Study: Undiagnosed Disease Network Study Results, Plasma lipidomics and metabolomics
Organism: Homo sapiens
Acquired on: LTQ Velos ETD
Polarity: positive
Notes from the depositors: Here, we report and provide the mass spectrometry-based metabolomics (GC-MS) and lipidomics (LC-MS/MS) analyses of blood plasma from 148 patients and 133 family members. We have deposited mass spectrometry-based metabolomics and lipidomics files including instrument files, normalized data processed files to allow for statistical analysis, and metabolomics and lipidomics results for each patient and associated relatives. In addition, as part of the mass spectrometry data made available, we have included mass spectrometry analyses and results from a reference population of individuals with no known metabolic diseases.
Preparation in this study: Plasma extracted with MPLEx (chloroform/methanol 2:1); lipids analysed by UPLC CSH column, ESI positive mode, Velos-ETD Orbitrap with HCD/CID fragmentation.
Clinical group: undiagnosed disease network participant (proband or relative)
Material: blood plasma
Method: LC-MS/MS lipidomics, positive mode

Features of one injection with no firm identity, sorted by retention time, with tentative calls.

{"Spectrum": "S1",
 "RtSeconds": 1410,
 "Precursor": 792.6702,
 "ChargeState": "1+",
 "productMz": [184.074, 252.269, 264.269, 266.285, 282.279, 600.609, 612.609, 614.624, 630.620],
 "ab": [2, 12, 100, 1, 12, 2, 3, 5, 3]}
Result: Probably HexCer 42:2;O2, C48H91NO8, as [M+H-H2O]+. Estimated probability 0.82.
Annotated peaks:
- 252.269 = C17H34N+
- 264.269 = C18H34N+
- 282.279 = C18H36NO+
- 614.624 = C42H80NO+

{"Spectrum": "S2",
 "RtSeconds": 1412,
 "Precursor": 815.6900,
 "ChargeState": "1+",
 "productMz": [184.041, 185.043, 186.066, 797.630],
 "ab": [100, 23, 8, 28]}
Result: Ion formula probably C47H94N2O6P+. What was isolated is the M+2 isotope of that ion.

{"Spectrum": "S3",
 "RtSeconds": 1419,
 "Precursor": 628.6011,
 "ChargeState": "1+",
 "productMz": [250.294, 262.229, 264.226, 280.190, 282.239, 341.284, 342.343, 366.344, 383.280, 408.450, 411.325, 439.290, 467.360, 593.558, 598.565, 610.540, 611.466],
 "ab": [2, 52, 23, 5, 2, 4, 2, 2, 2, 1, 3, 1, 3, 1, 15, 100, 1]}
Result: The ion is C42H78NO2+. This scan alone may not settle the call. Much of the strong signal is not assigned to this ion.

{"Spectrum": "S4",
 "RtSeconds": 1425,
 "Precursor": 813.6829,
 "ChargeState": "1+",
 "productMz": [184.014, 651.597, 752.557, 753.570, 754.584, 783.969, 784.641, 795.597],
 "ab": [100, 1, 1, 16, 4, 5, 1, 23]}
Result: Ion formula probably C47H94N2O6P+. This scan alone may not settle the call. Estimated probability 0.69.

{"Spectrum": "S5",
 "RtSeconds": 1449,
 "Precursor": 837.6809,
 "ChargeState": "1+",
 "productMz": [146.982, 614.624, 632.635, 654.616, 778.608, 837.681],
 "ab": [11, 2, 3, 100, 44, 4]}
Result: Probably SM 42:1;O2, C47H95N2O6P, as [M+Na]+. Estimated probability 0.83.
Annotated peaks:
- 146.982 = C2H5NaO4P+
- 778.608 = C44H86NNaO6P+ loss of C3H9N
- 837.681 = precursor

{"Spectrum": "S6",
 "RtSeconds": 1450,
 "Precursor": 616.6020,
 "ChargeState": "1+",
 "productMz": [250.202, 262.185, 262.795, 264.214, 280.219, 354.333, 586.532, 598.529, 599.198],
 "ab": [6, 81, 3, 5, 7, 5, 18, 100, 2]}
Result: The ion is C41H78NO2+. This scan alone may not settle the call. Much of the strong signal is not assigned to this ion.

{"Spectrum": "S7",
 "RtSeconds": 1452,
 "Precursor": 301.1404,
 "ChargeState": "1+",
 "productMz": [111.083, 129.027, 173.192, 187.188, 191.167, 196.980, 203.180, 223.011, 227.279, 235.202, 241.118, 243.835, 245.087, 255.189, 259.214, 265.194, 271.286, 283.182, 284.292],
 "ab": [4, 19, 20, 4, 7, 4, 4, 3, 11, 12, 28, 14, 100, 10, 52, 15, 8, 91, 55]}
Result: The ion is C16H22NaO4+. Another ion of the same compound would help confirm this. Much of the strong signal is not assigned to this ion.

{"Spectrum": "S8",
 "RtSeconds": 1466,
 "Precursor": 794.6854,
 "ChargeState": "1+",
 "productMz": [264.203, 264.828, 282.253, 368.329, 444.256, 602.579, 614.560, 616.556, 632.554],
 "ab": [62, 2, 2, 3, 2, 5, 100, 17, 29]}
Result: The ion is C48H92NO7+. This scan alone may not settle the call.

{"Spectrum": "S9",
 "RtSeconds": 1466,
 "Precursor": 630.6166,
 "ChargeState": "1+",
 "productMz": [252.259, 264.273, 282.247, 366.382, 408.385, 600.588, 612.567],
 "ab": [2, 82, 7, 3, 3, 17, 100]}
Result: Ion formula probably C42H80NO2+. Much of the strong signal is not assigned to this ion.

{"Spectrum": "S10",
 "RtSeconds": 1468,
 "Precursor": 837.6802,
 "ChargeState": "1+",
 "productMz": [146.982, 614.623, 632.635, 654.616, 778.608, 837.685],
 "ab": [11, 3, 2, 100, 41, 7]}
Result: Probably SM 42:1;O2, C47H95N2O6P, as [M+Na]+. Estimated probability 0.83.
Annotated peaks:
- 146.982 = C2H5NaO4P+
- 778.608 = C44H86NNaO6P+ loss of C3H9N
- 837.685 = precursor

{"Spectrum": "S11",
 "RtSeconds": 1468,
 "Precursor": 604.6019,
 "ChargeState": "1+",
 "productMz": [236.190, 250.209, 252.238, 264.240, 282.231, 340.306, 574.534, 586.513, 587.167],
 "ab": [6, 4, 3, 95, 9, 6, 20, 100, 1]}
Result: Reads as inorganic or metal-containing ion. Estimated probability 0.80.

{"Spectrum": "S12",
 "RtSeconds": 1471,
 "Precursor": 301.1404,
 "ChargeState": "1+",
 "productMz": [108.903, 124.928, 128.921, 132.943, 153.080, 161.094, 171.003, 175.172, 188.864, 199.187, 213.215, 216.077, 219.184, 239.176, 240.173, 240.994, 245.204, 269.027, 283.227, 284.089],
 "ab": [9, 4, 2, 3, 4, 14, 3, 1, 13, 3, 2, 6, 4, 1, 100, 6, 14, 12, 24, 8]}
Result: The ion is C16H22NaO4+. Another ion of the same compound would help confirm this. Much of the strong signal is not assigned to this ion.

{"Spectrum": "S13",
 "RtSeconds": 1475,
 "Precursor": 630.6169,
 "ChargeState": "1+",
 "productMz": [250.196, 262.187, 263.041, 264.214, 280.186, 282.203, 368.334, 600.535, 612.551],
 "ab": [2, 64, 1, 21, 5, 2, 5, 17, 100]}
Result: Ion formula probably C42H80NO2+. This scan alone may not settle the call. Much of the strong signal is not assigned to this ion.

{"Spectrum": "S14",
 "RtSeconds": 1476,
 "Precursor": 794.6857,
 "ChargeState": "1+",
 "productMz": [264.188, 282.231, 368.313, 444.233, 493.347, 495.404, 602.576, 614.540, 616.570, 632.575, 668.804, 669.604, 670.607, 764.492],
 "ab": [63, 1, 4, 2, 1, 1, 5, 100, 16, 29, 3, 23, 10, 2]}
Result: The ion is C48H92NO7+. This scan alone may not settle the call.

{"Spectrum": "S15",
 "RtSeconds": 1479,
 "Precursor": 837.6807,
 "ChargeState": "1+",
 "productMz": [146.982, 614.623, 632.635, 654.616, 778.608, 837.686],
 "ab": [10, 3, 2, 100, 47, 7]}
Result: Probably SM 42:1;O2, C47H95N2O6P, as [M+Na]+. Estimated probability 0.83.
Annotated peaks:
- 146.982 = C2H5NaO4P+
- 778.608 = C44H86NNaO6P+ loss of C3H9N
- 837.686 = precursor
